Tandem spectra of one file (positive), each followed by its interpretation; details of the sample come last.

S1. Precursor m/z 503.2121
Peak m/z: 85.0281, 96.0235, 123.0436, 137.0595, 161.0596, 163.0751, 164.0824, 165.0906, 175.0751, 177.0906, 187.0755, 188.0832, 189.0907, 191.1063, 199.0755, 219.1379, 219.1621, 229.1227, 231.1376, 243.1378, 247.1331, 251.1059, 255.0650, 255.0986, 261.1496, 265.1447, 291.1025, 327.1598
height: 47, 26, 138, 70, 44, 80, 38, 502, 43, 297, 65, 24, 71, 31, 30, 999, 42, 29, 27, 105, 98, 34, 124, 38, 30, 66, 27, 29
ann: C4H5O2+, -, C7H7O2+, C8H9O2+, C10H9O2+, C10H11O2+, -, C10H13O2+, C11H11O2+, C11H13O2+, C12H11O2+, -, C12H13O2+, -, -, C14H19O2+, -, -, -, C16H19O2+, C15H19O3+, -, C15H11O4+, -, -, -, -, -
-> Best ion formula, uncertain: C23H35O12+. Retention time: 585 s.

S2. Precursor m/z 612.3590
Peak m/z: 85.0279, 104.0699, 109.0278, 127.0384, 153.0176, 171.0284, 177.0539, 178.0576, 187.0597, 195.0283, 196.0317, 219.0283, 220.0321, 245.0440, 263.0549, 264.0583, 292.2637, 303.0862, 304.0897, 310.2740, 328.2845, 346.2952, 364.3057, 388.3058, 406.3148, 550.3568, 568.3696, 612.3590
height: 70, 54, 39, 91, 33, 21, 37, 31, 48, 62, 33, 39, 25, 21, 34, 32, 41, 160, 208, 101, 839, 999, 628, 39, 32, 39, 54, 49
ann: C4H5O2+, C4H10NO2+, -, C6H7O3+, -, -, -, -, C8H11O5+, C9H7O5+, -, -, -, -, -, -, -, C16H15O6+, -, C19H36NO2+, C19H38NO3+, C19H40NO4+, C19H42NO5+, -, -, -, -, precursor
-> Likely formula C28H53NO13 ([M+H]+, ion C28H54NO13+). Retention time: 587 s.

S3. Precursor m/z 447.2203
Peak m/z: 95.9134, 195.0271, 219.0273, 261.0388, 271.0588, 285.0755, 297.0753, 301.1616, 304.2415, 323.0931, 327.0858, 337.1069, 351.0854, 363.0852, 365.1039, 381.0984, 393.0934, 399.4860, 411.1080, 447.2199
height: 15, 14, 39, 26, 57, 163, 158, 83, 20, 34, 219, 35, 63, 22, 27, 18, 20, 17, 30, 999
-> Best ion formula, uncertain: C19H36NaO10+. Retention time: 589 s.

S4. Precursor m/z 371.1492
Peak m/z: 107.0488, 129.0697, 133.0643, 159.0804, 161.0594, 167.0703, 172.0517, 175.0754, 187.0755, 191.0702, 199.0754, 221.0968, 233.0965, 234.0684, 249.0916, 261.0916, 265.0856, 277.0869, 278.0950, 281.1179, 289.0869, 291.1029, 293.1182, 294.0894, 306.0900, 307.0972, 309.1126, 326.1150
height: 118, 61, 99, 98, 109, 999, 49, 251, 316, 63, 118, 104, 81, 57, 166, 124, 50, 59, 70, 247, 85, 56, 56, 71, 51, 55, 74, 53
ann: C7H7O+, C10H9+, C9H9O+, C11H11O+, C10H9O2+, C9H11O3+, -, C11H11O2+ loss of C10H12O4, C12H11O2+ loss of C9H12O4, C11H11O3+ loss of C10H12O3, C13H11O2+ loss of C8H12O4, -, -, -, -, -, C17H13O3+ loss of C4H10O3, -, -, -, -, -, -, -, -, -, -, -
-> Best ion formula, uncertain: C21H23O6+. Retention time: 589 s.
Candidates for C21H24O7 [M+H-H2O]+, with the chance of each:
  20% Simulanol, COc1cc(C2Oc3c(OC)cc(C=CCO)cc3C2CO)cc(OC)c1O
  80% other

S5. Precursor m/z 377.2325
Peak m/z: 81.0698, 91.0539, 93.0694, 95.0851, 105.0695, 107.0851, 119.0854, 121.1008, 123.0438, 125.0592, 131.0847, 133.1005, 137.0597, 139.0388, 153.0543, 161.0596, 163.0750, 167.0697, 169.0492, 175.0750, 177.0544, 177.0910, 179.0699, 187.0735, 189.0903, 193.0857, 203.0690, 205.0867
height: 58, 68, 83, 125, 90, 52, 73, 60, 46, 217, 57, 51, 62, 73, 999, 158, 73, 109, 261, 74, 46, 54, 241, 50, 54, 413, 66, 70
ann: C6H9+, C7H7+, C7H9+, C7H11+, C8H9+, C8H11+, C9H11+, C9H13+, C7H7O2+, C7H9O2+, C10H11+, C10H13+, C8H9O2+, C7H7O3+, C8H9O3+, C10H9O2+, C10H11O2+, C9H11O3+, C8H9O4+, C11H11O2+, C10H9O3+, C11H13O2+, C10H11O3+ loss of C12H22O2, -, C12H13O2+ loss of C10H20O3, C11H13O3+ loss of C11H20O2, C12H11O3+ loss of C10H22O2, -
-> Likely formula C22H32O5 ([M+H]+, ion C22H33O5+). Retention time: 593 s.

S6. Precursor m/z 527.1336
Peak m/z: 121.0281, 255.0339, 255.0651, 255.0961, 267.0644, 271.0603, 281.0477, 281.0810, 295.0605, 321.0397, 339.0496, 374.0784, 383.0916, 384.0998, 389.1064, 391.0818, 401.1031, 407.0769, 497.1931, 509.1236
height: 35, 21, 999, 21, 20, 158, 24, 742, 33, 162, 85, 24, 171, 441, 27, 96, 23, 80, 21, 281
ann: -, -, C15H11O4+, -, -, C15H11O5+, -, C17H13O4+, -, -, C18H11O7+ loss of C12H12O2, -, -, -, -, -, -, -, -, -
-> Likely formula C30H22O9 ([M+H]+, ion C30H23O9+). Retention time: 593 s.

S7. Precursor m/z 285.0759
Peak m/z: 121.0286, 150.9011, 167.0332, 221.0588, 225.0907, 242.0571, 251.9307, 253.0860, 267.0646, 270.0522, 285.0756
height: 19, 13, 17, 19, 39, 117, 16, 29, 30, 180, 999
ann: C7H5O2+ loss of C9H8O3, -, C8H7O4+ loss of C8H6O, C15H9O2+ loss of CH2O2 + H2O, -, C14H10O4+•, -, -, C16H11O4+ loss of H2O, C15H10O5+•, precursor
-> Tentatively Acacetin, COc1ccc(-c2cc(=O)c3c(O)cc(O)cc3o2)cc1 or a related isomer (C16H12O5, [M+H]+). Retention time: 594 s.
Candidates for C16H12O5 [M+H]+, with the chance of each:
  20% Acacetin, COc1ccc(-c2cc(=O)c3c(O)cc(O)cc3o2)cc1
  8% Genkwanin, COc1cc(O)c2c(=O)cc(-c3ccc(O)cc3)oc2c1
  72% other

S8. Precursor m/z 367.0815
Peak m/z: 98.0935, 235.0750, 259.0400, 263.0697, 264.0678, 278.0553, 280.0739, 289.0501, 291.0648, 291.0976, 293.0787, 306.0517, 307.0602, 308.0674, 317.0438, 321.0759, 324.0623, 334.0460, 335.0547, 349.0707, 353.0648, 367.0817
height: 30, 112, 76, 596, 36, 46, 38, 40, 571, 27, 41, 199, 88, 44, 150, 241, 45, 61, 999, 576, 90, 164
ann: -, C16H11O2+ loss of C4H4O5, -, C17H11O3+ loss of C3H4O4, -, -, -, -, C18H11O4+ loss of C2H4O3, -, -, C18H10O5+•, C18H11O5+ loss of C2H4O2, -, -, -, -, -, C19H11O6+ loss of CH4O, -, C19H13O7+ loss of CH2, precursor
-> Likely formula C20H14O7 ([M+H]+, ion C20H15O7+). Retention time: 595 s.

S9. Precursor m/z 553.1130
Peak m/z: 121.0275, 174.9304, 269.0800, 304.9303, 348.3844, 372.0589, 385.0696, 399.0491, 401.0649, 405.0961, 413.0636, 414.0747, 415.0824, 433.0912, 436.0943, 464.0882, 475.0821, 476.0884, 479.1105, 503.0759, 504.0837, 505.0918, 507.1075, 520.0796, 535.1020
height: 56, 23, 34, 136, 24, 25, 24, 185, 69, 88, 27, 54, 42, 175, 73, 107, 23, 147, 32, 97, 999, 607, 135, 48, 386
ann: C7H5O2+, -, -, -, -, -, -, -, C23H13O7+ loss of C8H8O3, C23H17O7+ loss of C8H4O3, -, -, -, C24H17O8+ loss of C7H4O2, -, C28H16O7+•, -, C29H16O7+•, -, -, C30H16O8+•, -, C30H19O8+ loss of CH2O2, -, C31H19O9+ loss of H2O
-> Likely formula C31H20O10 ([M+H]+, ion C31H21O10+). Retention time: 597 s.

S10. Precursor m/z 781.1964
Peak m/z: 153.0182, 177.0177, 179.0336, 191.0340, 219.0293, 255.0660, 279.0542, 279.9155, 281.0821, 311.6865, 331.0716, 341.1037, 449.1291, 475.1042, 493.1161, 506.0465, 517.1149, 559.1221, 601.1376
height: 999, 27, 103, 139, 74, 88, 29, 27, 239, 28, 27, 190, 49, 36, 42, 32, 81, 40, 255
ann: C7H5O4+, -, C9H7O4+, C10H7O4+, -, -, -, -, -, -, -, -, -, -, C19H25O15+, -, -, C30H23O11+, C25H29O17+ loss of C13H8O
-> Best ion formula, uncertain: C38H37O18+. Retention time: 602 s.

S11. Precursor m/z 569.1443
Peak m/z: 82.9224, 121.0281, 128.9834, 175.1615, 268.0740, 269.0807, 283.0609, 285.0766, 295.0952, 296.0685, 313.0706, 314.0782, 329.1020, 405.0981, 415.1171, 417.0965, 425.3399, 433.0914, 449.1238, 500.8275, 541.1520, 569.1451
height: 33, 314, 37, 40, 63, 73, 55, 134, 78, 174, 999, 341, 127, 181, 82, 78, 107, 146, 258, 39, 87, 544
ann: -, C7H5O2+, -, -, -, C16H13O4+, -, -, C18H15O4+, -, C17H13O6+, C17H14O6+•, -, -, C25H19O6+ loss of C7H6O4, C24H17O7+ loss of C8H8O3, -, C24H17O8+ loss of C8H8O2, -, -, -, precursor
-> Likely formula C32H24O10 ([M+H]+, ion C32H25O10+). Retention time: 603 s.

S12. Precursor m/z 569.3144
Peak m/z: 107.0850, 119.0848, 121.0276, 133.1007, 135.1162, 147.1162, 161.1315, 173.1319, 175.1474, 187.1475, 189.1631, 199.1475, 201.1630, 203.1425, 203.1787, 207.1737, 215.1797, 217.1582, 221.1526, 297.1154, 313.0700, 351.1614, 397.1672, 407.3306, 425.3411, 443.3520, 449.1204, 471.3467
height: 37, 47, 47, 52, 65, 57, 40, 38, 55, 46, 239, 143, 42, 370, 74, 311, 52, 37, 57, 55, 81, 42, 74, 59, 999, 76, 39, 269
ann: -, C9H11+, C7H5O2+, C10H13+, C10H15+, C11H15+, -, -, C13H19+, C14H19+, C14H21+, C15H19+, C15H21+, C14H19O+, C15H23+, C14H23O+, C16H23+, -, C14H21O2+, C15H21O4S+, -, C19H27O4S+, C20H29O6S+ loss of C10H20O2, C29H43O+ loss of CH6O7S, C29H45O2+ loss of CH4O6S, -, -, C30H47O4+ loss of H2O4S
-> Likely formula C30H48O8S ([M+H]+, ion C30H49O8S+). Retention time: 605 s.

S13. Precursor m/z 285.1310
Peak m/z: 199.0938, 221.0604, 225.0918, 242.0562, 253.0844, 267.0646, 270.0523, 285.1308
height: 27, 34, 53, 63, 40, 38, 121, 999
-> The ion is C12H22NaO6+. This ion alone may not settle the call. Retention time: 605 s.

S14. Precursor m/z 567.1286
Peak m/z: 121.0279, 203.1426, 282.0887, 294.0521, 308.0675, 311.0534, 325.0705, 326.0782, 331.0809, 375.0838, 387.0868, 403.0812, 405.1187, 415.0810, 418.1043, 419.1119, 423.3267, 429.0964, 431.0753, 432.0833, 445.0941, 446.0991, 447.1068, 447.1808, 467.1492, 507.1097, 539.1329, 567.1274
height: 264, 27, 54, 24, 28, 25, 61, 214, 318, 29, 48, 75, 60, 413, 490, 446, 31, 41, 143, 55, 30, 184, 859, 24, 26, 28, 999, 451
ann: C7H5O2+, -, -, -, -, -, C18H13O6+, C18H14O6+•, C17H15O7+, -, -, C23H15O7+ loss of C9H8O3, -, C24H15O7+ loss of C8H8O3, C24H18O7+•, C24H19O7+ loss of C8H4O3, -, C25H17O7+ loss of C7H6O3, C24H15O8+ loss of C8H8O2, -, -, C25H18O8+•, C25H19O8+ loss of C7H4O2, -, -, -, C31H23O9+ loss of CO, precursor
-> Likely formula C32H22O10 ([M+H]+, ion C32H23O10+). Retention time: 607 s.

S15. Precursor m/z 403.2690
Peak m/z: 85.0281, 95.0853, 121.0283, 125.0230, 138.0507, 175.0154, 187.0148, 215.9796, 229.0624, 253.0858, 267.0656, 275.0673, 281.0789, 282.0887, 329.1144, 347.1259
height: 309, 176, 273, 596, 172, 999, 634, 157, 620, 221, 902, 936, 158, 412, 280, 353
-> By mass alone: 125.0230 C6H5O3+, 95.0853 C7H11+, 85.0281 C4H5O2+. No formula scored well. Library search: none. Retention time: 607 s.

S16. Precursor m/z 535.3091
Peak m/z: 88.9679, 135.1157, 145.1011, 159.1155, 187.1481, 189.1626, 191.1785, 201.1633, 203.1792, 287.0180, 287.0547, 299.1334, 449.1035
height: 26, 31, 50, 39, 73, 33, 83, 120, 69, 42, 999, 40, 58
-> Candidate ion formulas, none certain: C24H48NaO11+ 0.58. If right, neutral C24H48O11, [M+Na]+. Assuming C24H48NaO11+: fragment formulas: 299.1334 C11H23O9+, 203.1792 C15H23+, 201.1633 C15H21+, 191.1785 C14H23+, 187.1481 C14H19+, 145.1011 C11H13+. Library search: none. Retention time: 607 s.

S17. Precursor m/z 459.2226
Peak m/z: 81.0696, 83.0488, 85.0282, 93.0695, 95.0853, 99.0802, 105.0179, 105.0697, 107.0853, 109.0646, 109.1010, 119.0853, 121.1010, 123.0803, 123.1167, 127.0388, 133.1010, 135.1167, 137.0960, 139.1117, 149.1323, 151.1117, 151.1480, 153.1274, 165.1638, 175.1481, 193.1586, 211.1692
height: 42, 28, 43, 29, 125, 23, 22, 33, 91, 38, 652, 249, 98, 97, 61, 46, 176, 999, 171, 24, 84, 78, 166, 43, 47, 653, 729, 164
ann: C6H9+, -, C4H5O2+, -, C7H11+, -, -, -, C8H11+, -, C8H13+, C9H11+, C9H13+, C8H11O+, C9H15+, C6H7O3+, C10H13+, C10H15+, C9H13O+, -, C11H17+, C10H15O+, C11H19+, C10H17O+, C12H21+, C13H19+, C13H21O+, C13H23O2+
-> Tentatively CC1=CC(=O)CC(C)(C)C1CCC(C)OC1OC(COC(=O)CC(=O)O)C(O)C(O)C1O or a related isomer (C22H34O10, [M+H]+). Likely class: Fatty Acyls. Retention time: 608 s.
Candidates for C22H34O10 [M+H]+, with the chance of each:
  69% CC1=CC(=O)CC(C)(C)C1CCC(C)OC1OC(COC(=O)CC(=O)O)C(O)C(O)C1O
  31% other

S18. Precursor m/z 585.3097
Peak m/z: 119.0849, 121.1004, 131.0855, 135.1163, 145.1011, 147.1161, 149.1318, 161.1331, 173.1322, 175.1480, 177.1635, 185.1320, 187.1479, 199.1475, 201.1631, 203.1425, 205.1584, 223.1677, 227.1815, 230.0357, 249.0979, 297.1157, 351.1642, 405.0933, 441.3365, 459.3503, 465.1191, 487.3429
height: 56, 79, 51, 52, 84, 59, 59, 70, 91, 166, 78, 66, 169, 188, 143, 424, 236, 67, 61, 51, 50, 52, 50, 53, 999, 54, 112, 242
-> Likely formula C30H48O9S ([M+H]+, ion C30H49O9S+). Retention time: 609 s.

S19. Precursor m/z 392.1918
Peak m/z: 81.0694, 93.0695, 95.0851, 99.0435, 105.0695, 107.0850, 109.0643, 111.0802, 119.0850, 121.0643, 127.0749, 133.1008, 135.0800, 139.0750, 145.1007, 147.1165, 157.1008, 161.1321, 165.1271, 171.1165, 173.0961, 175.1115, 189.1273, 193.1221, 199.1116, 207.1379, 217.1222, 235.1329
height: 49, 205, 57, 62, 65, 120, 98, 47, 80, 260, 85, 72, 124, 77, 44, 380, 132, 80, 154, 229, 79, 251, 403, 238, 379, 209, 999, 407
ann: C6H9+, C7H9+, C7H11+, C5H7O2+, C8H9+, C8H11+, C7H9O+, C7H11O+, C9H11+, C8H9O+, C7H11O2+, C10H13+, C9H11O+, C8H11O2+, C11H13+, C11H15+, C12H13+, C12H17+, C11H17O+, C13H15+, C12H13O+, C12H15O+, C13H17O+, C12H17O2+ loss of C5H13NO7, C14H15O+ loss of C3H15NO8, C13H19O2+ loss of C4H11NO7, C14H17O2+ loss of C3H13NO7, C14H19O3+ loss of C3H11NO6
-> [M+NH4]+ of C17H26O9; probably CC(CC=CCC(C)C(CC(=O)O)OC(=O)CC(=O)O)C(O)CC(=O)O or a near isomer. Retention time: 615 s.
Candidates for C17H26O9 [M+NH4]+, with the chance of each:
  73% CC(CC=CCC(C)C(CC(=O)O)OC(=O)CC(=O)O)C(O)CC(=O)O
  27% other

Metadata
Sample origin: Sorghum bicolor
Mass spectrometer: Orbitrap Fusion
Method: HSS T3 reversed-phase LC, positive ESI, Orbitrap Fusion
Strain: accession PI56
Material: root
Dataset: Sorghum Root Metabolomics
Tags: Sorghum, root, plant
